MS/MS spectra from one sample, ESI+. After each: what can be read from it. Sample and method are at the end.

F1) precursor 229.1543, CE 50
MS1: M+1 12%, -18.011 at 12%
{"mzs": [70.0650, 71.3541, 90.8026, 91.1974, 214.0508], "intensities": [1000, 35, 27, 29, 27], "ion": ["C4H8N+", "", "", "", ""]}
-> Ion formula C11H21N2O3+; adduct and structure open. Class: Carboxylic acids and derivatives. A better scan would help confirm this. Retention 96 s.

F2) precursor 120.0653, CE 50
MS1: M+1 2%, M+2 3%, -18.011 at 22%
{"mzs": [56.0493, 74.0600, 93.0700, 102.0552, 103.0541], "intensities": [715, 917, 181, 177, 1000], "ion": ["C3H6N+", "C3H8NO+", "", "C4H8NO2+", ""]}
-> Likely formula C4H9NO3 ([M+H]+, ion C4H10NO3+). Class: Carboxylic acids and derivatives. Retention 97 s.
Structure candidates for C4H9NO3 [M+H]+, most likely first: threonine, CC(O)C(N)C(=O)O, p=0.33 | Homoserine, NC(CCO)C(=O)O, p=0.06 | something else, p=0.61

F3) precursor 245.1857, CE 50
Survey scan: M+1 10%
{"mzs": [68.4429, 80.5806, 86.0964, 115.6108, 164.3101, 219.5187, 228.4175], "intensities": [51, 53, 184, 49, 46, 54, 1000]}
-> Ion formula C12H25N2O3+; adduct and structure open. A better scan would help confirm this. Some main peaks are unassigned, so the spectrum may be mixed. Retention 97 s.

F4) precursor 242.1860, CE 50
{"mzs": [53.9865, 57.0698, 71.0855, 85.1011, 96.9591, 125.9808, 138.8641], "intensities": [55, 1000, 414, 269, 58, 62, 56], "ion": ["", "C4H9+", "C5H11+", "C6H13+", "", "", ""]}
-> Ion formula C12H24N3O2+; adduct and structure open. A better scan would help confirm this. The spectrum may be mixed. Retention 93 s.
Structure candidates for C12H23N3O2 [M+H]+, most likely first: 3-(4-aminobutyl)-6-(2-methylpropyl)piperazine-2,5-dione, CC(C)CC1NC(=O)C(CCCCN)NC1=O, p=0.33 | 3-(4-aminobutyl)-6-[(2S)-butan-2-yl]piperazine-2,5-dione, CCC(C)C1NC(=O)C(CCCCN)NC1=O (in silico), p=0.08 | something else, p=0.59

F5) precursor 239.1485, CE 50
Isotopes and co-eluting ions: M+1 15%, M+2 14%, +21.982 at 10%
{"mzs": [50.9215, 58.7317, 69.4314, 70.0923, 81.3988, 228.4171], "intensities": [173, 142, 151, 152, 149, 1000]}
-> Best ion formula, uncertain: C10H23O6+. A better scan would help confirm this. Some main peaks are unassigned, so the spectrum may be mixed. Retention 95 s.

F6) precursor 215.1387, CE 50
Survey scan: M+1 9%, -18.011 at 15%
{"mzs": [57.0699, 60.7362, 70.0650, 145.4122, 187.7863], "intensities": [47, 45, 1000, 50, 46], "ion": ["C4H9+", "", "C4H8N+", "", ""]}
-> Ion formula C10H19N2O3+; adduct and structure open. Class: Carboxylic acids and derivatives. Retention 94 s.

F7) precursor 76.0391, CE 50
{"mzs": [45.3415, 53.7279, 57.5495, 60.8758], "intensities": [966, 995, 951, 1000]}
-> Best ion formula, uncertain: C2H6NO2+. A better scan would help confirm this. Some main peaks are unassigned, so the spectrum may be mixed. Retention 96 s.

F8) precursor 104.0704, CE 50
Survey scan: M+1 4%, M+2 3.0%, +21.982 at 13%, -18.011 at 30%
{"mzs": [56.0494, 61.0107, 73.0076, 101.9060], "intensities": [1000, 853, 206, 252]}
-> Ion formula C4H10NO2+; adduct and structure open. Retention 97 s.

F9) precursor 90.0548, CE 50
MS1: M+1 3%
{"mzs": [44.0494, 58.6174, 71.3104, 75.3463, 79.4602], "intensities": [1000, 54, 59, 65, 57], "ion": ["C2H6N+", "", "", "", ""]}
-> [M+H]+ of C3H7NO2; best candidate, uncertain: Alanine, CC(N)C(=O)O. A better scan would help confirm this. Retention 97 s.
Structure candidates for C3H7NO2 [M+H]+, most likely first: Alanine, CC(N)C(=O)O, p=0.53 | Sarcosine, CNCC(=O)O, p=0.13 | something else, p=0.34

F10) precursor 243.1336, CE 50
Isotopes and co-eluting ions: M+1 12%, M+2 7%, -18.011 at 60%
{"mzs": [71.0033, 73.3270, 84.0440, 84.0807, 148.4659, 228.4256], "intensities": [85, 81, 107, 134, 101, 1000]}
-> Best ion formula, uncertain: C11H19N2O4+. Some main peaks are unassigned, so the spectrum may be mixed. Retention 97 s.

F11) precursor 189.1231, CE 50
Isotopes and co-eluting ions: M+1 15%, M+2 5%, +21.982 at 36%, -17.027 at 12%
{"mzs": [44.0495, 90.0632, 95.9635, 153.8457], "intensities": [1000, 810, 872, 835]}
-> Ion formula C8H17N2O3+; adduct and structure open. Some main peaks are unassigned, so the spectrum may be mixed. Retention 97 s.

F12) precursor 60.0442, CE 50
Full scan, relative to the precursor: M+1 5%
{"mzs": [40.6609, 42.0336, 43.0177, 60.0443], "intensities": [17, 38, 410, 1000], "ion": ["", "C2H4N+", "C2H3O+", "precursor"]}
-> Ion formula C2H6NO+; adduct and structure open. Retention 95 s.

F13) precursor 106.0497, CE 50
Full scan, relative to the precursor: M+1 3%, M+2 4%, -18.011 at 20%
{"mzs": [41.2640, 44.2716, 53.2698, 60.0442, 65.7018, 91.6989], "intensities": [146, 173, 172, 1000, 162, 191], "ion": ["", "", "", "C2H6NO+", "", ""]}
-> Likely SERINE, NC(CO)C(=O)O (C3H7NO3, [M+H]+). A better scan would help confirm this. Retention 97 s.
Structure candidates for C3H7NO3 [M+H]+, most likely first: SERINE, NC(CO)C(=O)O, p=0.79 | something else, p=0.21

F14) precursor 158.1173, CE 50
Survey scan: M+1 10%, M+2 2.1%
{"mzs": [56.0495, 58.8035, 74.7352, 112.1121, 136.0521], "intensities": [1000, 566, 507, 959, 559], "ion": ["C3H6N+", "", "", "C7H14N+", ""]}
-> Ion formula C8H16NO2+; adduct and structure open. Retention 97 s.

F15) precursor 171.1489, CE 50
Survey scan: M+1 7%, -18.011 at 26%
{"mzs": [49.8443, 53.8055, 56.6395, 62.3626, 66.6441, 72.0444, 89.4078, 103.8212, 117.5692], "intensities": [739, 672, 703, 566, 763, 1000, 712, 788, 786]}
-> Ion formula C9H19N2O+; adduct and structure open. A better scan would help confirm this. Some main peaks are unassigned, so the spectrum may be mixed. Retention 96 s.

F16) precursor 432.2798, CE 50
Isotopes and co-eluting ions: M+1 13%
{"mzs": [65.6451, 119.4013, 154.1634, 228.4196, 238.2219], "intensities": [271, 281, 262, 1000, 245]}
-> Best ion formula, uncertain: C18H42NO10+. A better scan would help confirm this. Some main peaks are unassigned, so the spectrum may be mixed. Retention 93 s.

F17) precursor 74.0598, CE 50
{"mzs": [40.9796, 43.9000, 45.0317, 46.0651, 47.2915, 50.1132, 53.5732, 56.0493, 57.0335, 57.0698, 58.9420, 65.4999, 74.0599], "intensities": [111, 102, 124, 208, 107, 125, 116, 724, 306, 151, 103, 107, 1000], "ion": ["", "", "", "C2H8N+", "", "", "", "C3H6N+", "C3H5O+", "", "", "", "precursor"]}
-> Likely formula C3H7NO ([M+H]+, ion C3H8NO+). Retention 96 s.
Structure candidates for C3H7NO [M+H]+, most likely first: Aminoacetone, CC(=O)CN, p=0.39 | Propanamide, CCC(N)=O, p=0.09 | 2-aminoprop-2-en-1-ol, C=C(N)CO, p=0.03 | something else, p=0.49

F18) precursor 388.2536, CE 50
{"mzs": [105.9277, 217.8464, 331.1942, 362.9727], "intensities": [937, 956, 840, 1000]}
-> Best ion formula, uncertain: C16H38NO9+. A better scan would help confirm this. Some main peaks are unassigned, so the spectrum may be mixed. Retention 97 s.

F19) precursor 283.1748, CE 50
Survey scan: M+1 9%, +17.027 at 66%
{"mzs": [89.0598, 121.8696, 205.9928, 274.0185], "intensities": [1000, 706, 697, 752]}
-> Best ion formula, uncertain: C12H27O7+. Some main peaks are unassigned, so the spectrum may be mixed. Retention 94 s.

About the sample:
Acquired on: Thermo Orbitrap Exploris 240
Sample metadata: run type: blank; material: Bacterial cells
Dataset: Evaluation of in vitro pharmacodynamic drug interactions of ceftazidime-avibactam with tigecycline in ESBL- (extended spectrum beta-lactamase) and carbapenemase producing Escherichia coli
